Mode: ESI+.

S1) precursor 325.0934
91.0530,"5" "C7H7+"
103.0543,"21" "C8H7+"
107.0487,"6" "C7H7O+"
131.0495,"100" "C9H7O+ loss of C6H10O7"
132.0549,"10"
149.0579,"5" "C9H9O2+ loss of C6H8O6"
159.0447,"16" "C10H7O2+ loss of C5H10O6"
175.0392,"7" "C10H7O3+ loss of C5H10O5"
177.0540,"46" "C10H9O3+ loss of C5H8O5"
178.0580,"5"
193.1020,"5"
233.0971,"5"
261.0927,"7"
ID: C15H17O8+; most likely C15H16O8 as [M+H]+. No structure assigned. Estimated probability 0.73. RT 538 s.

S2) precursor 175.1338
65.0386,"7" "C5H5+ loss of C4H14O3"
67.0526,"15" "C5H7+ loss of C4H12O3"
69.0712,"15" "C5H9+ loss of C4H10O3"
77.0374,"10" "C6H5+ loss of C3H14O3"
79.0551,"33" "C6H7+ loss of C3H12O3"
81.0681,"37" "C6H9+ loss of C3H10O3"
82.0733,"12"
91.0550,"100" "C7H7+ loss of C2H12O3"
93.0685,"52" "C7H9+ loss of C2H10O3"
95.0898,"17"
103.0557,"9"
105.0709,"83" "C8H9+ loss of CH10O3"
105.1176,"7"
107.0426,"8"
107.0872,"10" "C8H11+ loss of CH8O3"
109.1001,"8" "C8H13+ loss of CH6O3"
117.0689,"26"
118.0739,"10"
119.0859,"82"
120.0871,"8"
120.1083,"8"
121.0882,"6"
129.0668,"9"
131.0857,"26"
133.0994,"47"
134.1048,"10"
145.0552,"6"
145.0997,"17"
146.1066,"6"
147.1141,"8"
160.1227,"10"
ID: Ion formula probably C9H19O3+. Estimated probability 0.55. RT 648 s.

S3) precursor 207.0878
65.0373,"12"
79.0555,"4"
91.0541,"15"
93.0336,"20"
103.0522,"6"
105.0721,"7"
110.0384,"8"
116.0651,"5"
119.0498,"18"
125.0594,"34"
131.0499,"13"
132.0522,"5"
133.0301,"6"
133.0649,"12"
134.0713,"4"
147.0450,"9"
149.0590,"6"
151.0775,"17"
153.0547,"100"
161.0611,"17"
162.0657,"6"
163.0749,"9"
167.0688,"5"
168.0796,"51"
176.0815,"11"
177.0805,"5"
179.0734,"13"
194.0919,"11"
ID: Reads as calcium adduct ion (CaC8H18NONa+). Estimated probability 0.61. RT 751 s.

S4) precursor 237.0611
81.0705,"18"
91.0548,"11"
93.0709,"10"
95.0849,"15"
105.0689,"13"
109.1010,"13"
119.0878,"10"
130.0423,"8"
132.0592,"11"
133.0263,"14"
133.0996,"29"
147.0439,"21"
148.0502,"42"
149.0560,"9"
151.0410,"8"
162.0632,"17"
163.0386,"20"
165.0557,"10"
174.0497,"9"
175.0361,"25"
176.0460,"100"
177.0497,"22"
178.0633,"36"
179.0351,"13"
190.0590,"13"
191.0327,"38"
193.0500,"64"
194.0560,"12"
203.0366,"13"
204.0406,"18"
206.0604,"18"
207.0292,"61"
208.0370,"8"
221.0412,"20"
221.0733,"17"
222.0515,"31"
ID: Reads as calcium adduct ion (CaC7H17O6+). Estimated probability 0.61. RT 484 s.

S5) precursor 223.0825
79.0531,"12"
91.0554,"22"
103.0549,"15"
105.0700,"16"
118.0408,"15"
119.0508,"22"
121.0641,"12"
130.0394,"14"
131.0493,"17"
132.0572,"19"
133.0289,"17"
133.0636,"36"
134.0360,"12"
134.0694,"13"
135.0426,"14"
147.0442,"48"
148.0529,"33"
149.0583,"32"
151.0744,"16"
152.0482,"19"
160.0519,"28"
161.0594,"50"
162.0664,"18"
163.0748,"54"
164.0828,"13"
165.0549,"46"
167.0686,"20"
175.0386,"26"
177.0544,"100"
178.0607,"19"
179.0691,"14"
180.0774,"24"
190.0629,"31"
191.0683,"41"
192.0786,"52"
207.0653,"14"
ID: Reads as calcium adduct ion (CaC7H19O5+). Estimated probability 0.57. RT 528 s.

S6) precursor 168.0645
65.0392,"51" "C5H5+ loss of C3H5NO3"
67.0545,"11" "C5H7+ loss of C3H3NO3"
77.0384,"20" "C6H5+ loss of C2H5NO3"
80.0247,"4"
82.0399,"24"
93.0337,"47" "C6H5O+ loss of C2H5NO2"
95.0129,"52" "C5H3O2+ loss of C3H7NO"
95.0486,"10" "C6H7O+ loss of C2H3NO2"
97.0664,"5" "C6H9O+ loss of C2HNO2"
108.0203,"31"
110.0368,"98"
111.0418,"8"
123.0463,"5"
125.0601,"100" "C7H9O2+ loss of HNCO"
126.0655,"6"
138.0298,"16"
153.0550,"32"
ID: Ion formula probably C8H10NO3+. Estimated probability 0.58. RT 717 s.

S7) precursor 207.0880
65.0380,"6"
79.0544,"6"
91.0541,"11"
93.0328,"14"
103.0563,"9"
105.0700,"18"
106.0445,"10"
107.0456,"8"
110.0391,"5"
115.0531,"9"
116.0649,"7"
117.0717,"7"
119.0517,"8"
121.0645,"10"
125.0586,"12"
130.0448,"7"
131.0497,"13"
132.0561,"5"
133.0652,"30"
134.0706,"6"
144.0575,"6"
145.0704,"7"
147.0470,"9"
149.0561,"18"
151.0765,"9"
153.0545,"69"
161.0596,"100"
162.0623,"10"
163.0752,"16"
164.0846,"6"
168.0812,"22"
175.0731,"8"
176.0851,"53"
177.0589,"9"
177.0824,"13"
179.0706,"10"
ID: Reads as calcium adduct ion (CaC8H18NONa+). Estimated probability 0.61. RT 773 s.

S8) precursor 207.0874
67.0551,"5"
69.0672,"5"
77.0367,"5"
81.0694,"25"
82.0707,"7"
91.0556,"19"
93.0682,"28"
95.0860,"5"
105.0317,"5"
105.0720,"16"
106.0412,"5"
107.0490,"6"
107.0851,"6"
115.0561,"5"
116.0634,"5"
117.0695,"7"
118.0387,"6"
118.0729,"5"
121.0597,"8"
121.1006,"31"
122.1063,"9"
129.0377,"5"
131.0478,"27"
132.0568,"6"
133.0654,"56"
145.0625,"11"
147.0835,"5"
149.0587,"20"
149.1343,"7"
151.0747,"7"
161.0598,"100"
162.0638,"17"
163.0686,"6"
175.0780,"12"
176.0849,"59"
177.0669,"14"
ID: Reads as calcium adduct ion (CaC7H19O4+). Estimated probability 0.56. RT 1022 s.

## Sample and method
Organism: Eremophila spathulata
Instrument: micrOTOF-Q II
Preparation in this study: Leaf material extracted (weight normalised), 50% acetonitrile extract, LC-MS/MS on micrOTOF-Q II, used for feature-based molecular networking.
Material: leaf extract
Setting: eremean
Phylogenetic clade: h11
Project: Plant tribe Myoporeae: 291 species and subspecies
